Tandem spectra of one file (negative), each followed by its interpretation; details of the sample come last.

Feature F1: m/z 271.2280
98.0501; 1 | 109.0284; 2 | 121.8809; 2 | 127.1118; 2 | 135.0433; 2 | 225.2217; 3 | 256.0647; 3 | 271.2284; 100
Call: Best ion formula, uncertain: C16H31O3-.

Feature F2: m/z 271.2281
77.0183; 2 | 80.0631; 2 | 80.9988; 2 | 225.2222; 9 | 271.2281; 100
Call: The ion is C16H31O3-.

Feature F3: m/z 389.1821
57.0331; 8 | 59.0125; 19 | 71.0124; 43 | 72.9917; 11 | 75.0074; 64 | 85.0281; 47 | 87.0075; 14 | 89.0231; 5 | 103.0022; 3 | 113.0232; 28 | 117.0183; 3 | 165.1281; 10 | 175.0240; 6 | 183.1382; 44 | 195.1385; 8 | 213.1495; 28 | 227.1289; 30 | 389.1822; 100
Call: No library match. Tentative formulas, best first: C19H25N4O5- (score 0.11, explains 94%). Losses from the precursor: C6H10O5 to 227.1289, C6H8O6 to 213.1495.

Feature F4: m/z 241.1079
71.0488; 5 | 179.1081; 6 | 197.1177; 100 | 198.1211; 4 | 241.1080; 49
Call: Best ion formula, uncertain: C12H17O5-. This spectrum alone may not be enough to confirm it.

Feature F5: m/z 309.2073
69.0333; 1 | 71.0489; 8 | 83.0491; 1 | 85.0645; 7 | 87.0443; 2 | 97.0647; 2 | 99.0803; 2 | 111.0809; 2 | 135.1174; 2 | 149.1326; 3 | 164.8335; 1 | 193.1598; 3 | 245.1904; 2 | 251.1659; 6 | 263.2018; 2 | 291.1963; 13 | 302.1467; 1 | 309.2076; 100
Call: Best ion formula, uncertain: C18H29O4-. This spectrum alone may not be enough to confirm it.

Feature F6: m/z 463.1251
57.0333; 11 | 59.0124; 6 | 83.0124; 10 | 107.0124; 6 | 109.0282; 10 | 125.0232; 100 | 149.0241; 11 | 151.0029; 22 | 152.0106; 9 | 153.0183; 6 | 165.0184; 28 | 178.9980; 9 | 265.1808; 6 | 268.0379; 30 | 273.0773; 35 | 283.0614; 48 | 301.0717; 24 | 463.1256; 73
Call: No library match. No confident formula. Losses from the precursor: C6H10O5 to 301.0717, C6H12O6 to 283.0614.

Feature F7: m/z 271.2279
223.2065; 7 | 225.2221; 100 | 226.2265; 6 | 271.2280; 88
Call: The ion is C16H31O3-.

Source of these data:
Mass spectrometer: Q Exactive Orbitrap
